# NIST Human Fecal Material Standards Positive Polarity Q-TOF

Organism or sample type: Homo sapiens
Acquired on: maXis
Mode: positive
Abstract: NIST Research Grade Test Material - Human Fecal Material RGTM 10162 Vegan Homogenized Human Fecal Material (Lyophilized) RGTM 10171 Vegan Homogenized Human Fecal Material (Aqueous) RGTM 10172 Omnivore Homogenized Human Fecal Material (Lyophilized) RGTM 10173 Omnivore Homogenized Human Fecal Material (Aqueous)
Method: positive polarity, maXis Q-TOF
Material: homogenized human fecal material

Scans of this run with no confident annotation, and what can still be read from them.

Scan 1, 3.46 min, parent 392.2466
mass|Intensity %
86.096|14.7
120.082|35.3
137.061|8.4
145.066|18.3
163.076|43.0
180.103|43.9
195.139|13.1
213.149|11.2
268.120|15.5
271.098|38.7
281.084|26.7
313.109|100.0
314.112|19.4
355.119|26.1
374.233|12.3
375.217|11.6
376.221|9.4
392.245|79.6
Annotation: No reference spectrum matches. Formula: undetermined. Fragments with one fitting formula: 86.096 C5H12N+.

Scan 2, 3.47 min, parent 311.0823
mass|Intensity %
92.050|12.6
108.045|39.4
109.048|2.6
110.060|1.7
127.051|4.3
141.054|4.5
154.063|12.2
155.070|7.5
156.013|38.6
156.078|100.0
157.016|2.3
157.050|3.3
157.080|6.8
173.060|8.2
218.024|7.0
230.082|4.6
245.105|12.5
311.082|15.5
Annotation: Likely Sulfadimethoxine, COc1cc(NS(=O)(=O)c2ccc(N)cc2)nc(OC)n1 (C12H14N4O4S, [M+H]+). Likely class: Benzene and substituted derivatives.
Structure candidates for C12H14N4O4S [M+H]+, most likely first: Sulfadimethoxine, COc1cc(NS(=O)(=O)c2ccc(N)cc2)nc(OC)n1: 79%; sulphamoprine, COc1cc(OC)nc(NS(=O)(=O)c2ccc(N)cc2)n1: 9%; Sulfadoxine, COc1ncnc(NS(=O)(=O)c2ccc(N)cc2)c1OC: 5%; other: 7%
Peak assignments: 92.050 C6H6N+ (*c1ccc(N)cc1); 108.045 C6H6NO+; 127.051 C5H7N2O2+ (loss of C7H8N2O2S); 154.063 C6H8N3O2+ (*Nc1cc(OC)nc(OC)n1); 156.013 C6H6NO2S+ (*S(=O)(=O)c1ccc(N)cc1); 156.078 C6H10N3O2+ (*Nc1cc(OC)nc(OC)n1); 218.024 C6H8N3O4S+ (*S(=O)(=O)Nc1cc(OC)nc(OC)n1); 245.105 C12H13N4O2+ (loss of H2O2S); 311.082 C12H15N4O4S+ precursor

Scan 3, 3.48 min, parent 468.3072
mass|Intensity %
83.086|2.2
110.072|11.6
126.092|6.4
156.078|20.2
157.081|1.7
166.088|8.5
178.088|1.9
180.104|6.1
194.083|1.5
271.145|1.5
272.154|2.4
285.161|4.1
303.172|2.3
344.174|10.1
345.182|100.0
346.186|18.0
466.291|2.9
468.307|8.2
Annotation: Best ion formula, uncertain: C24H42N3O6+. This scan alone may not settle the call. Much of the strong signal is not assigned to this ion.

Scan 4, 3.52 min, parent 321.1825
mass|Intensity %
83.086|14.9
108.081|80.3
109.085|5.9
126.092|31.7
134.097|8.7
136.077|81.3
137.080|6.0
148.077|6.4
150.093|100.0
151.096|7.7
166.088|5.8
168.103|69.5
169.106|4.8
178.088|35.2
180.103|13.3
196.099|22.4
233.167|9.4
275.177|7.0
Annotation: C17H25N2O4+; most likely C17H24N2O4 as [M+H]+. No structure assigned.
Peak assignments: 83.086 C6H11+; 108.081 C7H10N+; 126.092 C7H12NO+ (loss of C10H13NO3); 134.097 C9H12N+ (loss of C8H13NO4); 136.077 C8H10NO+ (loss of C9H15NO3); 148.077 C9H10NO+ (loss of C8H15NO3); 150.093 C9H12NO+ (loss of C8H13NO3); 166.088 C9H12NO2+ (loss of C8H13NO2); 168.103 C9H14NO2+ (loss of C8H11NO2); 178.088 C10H12NO2+ (loss of C7H13NO2); 180.103 C10H14NO2+ (loss of C7H11NO2); 196.099 C10H14NO3+ (loss of C7H11NO); 233.167 C14H21N2O+ (loss of C3H4O3); 275.177 C16H23N2O2+ (loss of CH2O2)

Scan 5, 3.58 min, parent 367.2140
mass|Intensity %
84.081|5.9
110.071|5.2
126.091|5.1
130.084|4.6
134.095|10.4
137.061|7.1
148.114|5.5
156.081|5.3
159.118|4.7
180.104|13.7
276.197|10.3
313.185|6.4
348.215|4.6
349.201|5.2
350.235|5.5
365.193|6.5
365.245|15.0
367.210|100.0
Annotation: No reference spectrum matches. Formula: undetermined. Precursor loses 3 H2O to 313.185. Fragments with one fitting formula: 148.114 C10H14N+, 84.081 C5H10N+.

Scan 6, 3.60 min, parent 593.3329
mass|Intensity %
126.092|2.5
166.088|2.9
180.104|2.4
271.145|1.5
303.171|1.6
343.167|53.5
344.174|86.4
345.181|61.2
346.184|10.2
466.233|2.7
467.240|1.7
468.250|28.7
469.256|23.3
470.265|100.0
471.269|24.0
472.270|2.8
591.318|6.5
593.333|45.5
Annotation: C33H45N4O6+; most likely C33H44N4O6 as [M+H]+. No structure assigned. This scan alone may not settle the call.
Structure candidates for C33H44N4O6 [M+H]+, most likely first: CCC1=C(C)C(=O)NC1CC1=NC(=Cc2[nH]c(CC3NC(=O)C(CC)C3C)c(C)c2CCC(=O)O)C(CCC(=O)O)=C1C (in silico): 10%; CCC=C(C)C(Cc1[nH]c(C=C2N=C(CC3NC(=O)C(C)=C3CC)C(C)=C2CCC(=O)O)c(CCC(=O)O)c1C)NC=O: 3%; other: 87%
Peak assignments: 468.250 C26H34N3O5+ (loss of C7H11NO); 469.256 C30H33N2O3+ (loss of C3H12N2O3); 470.265 C26H36N3O5+ (loss of C7H9NO); 593.333 C33H45N4O6+ precursor

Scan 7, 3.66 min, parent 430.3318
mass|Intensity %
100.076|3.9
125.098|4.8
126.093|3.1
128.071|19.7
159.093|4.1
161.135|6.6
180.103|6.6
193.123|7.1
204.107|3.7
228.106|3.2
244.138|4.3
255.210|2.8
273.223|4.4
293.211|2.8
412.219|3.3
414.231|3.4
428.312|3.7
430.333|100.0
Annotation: Best ion formula, uncertain: C27H44NO3+.
Peak assignments: 100.076 C5H10NO+; 125.098 C8H13O+; 126.093 C7H12NO+; 128.071 C6H10NO2+; 161.135 C12H17+; 180.103 C10H14NO2+; 193.123 C12H17O2+; 228.106 C14H14NO2+; 255.210 C19H27+ (loss of C8H17NO3); 273.223 C19H29O+ (loss of C8H15NO2); 293.211 C18H29O3+ (loss of C9H15N); 430.333 C27H44NO3+ precursor

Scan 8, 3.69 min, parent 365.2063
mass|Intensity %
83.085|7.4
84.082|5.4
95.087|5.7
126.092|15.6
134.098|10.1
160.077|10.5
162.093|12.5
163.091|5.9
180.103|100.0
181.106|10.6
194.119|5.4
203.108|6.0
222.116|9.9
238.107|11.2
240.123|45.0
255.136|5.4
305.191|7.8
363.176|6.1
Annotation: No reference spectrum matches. Formula: undetermined. Fragments with one fitting formula: 95.087 C7H11+, 84.082 C5H10N+, 83.085 C6H11+.

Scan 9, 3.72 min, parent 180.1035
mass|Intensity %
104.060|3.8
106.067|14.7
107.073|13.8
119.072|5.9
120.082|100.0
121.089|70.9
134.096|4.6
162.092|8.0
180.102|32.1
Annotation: Composition C10H14NO2+; not identified further. Likely class: Pyridines and derivatives. This scan alone may not settle the call.
Peak assignments: 106.067 C7H8N+ (loss of C3H6O2); 120.082 C8H10N+ (loss of C2H4O2); 134.096 C9H12N+ (loss of CH2O2); 162.092 C10H12NO+ (loss of H2O); 180.102 C10H14NO2+ precursor

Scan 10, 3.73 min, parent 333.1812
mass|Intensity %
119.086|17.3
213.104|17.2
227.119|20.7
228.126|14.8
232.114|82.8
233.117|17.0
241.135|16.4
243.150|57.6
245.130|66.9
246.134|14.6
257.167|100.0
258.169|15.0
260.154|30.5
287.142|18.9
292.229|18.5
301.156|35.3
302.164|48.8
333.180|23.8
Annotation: C18H25N2O4+; most likely C18H24N2O4 as [M+H]+. No structure assigned. This scan alone may not settle the call.
Peak assignments: 119.086 C9H11+; 213.104 C13H13N2O+ (loss of C5H12O3); 227.119 C14H15N2O+ (loss of C4H10O3); 228.126 C11H18NO4+ (loss of C7H7N); 232.114 C17H14N+ (loss of CH11NO4); 241.135 C15H17N2O+ (loss of C3H8O3); 243.150 C15H19N2O+ (loss of C3H6O3); 245.130 C14H17N2O2+ (loss of C4H8O2); 257.167 C16H21N2O+ (loss of C2H4O3); 287.142 C16H19N2O3+ (loss of C2H6O); 301.156 C17H21N2O3+ (loss of CH4O); 333.180 C18H25N2O4+ precursor

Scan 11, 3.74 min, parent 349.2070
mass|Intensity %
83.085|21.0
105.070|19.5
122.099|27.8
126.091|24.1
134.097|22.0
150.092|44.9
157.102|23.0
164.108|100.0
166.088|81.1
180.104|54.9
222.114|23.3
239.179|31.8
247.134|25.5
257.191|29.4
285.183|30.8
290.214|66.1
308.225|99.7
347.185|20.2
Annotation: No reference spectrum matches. Formula: undetermined. Fragments with one fitting formula: 122.099 C8H12N+, 83.085 C6H11+.

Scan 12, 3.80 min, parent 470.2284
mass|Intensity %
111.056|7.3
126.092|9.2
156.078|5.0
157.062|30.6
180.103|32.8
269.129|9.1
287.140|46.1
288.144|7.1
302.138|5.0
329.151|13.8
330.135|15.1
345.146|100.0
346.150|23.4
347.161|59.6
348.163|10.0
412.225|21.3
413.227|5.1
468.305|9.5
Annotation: Best ion formula, uncertain: C25H32N3O6+.
Peak assignments: 111.056 C5H7N2O+; 126.092 C7H12NO+; 156.078 C6H10N3O2+; 157.062 C6H9N2O3+; 180.103 C10H14NO2+; 269.129 C16H17N2O2+; 287.140 C16H19N2O3+ (loss of C9H13NO3); 329.151 C18H21N2O4+ (loss of C7H11NO2); 330.135 C18H20NO5+ (loss of C7H12N2O); 345.146 C18H21N2O5+ (loss of C7H11NO); 347.161 C18H23N2O5+ (loss of C7H9NO); 412.225 C23H30N3O4+ (loss of C2H2O2)

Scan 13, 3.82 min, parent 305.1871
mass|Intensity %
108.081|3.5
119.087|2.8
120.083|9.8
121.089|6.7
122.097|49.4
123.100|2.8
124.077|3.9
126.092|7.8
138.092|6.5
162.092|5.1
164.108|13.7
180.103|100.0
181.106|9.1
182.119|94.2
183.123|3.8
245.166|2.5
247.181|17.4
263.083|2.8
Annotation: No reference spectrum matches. Ranked ion formulas (unconfirmed): C17H25N2O3+, score 0.37.

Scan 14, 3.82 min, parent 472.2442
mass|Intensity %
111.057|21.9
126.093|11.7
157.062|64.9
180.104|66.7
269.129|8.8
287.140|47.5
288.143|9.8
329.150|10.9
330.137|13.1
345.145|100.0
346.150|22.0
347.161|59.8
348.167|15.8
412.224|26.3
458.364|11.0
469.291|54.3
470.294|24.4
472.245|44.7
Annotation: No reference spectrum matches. Formula: undetermined. Precursor loses C2H4O2 to 412.224. Fragments with one fitting formula: 111.057 C5H7N2O+.

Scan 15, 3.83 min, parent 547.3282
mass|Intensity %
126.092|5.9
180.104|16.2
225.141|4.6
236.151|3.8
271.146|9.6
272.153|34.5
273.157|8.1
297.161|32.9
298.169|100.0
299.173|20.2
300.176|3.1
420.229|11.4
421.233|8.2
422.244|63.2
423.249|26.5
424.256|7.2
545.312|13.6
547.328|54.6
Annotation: Best ion formula, uncertain: C32H43N4O4+. This scan alone may not settle the call.
Peak assignments: 126.092 C7H12NO+; 180.104 C10H14NO2+; 225.141 C15H17N2+; 271.146 C16H19N2O2+; 420.229 C25H30N3O3+ (loss of C7H13NO); 421.233 C29H29N2O+ (loss of C3H14N2O3); 422.244 C25H32N3O3+ (loss of C7H11NO); 547.328 C32H43N4O4+ precursor
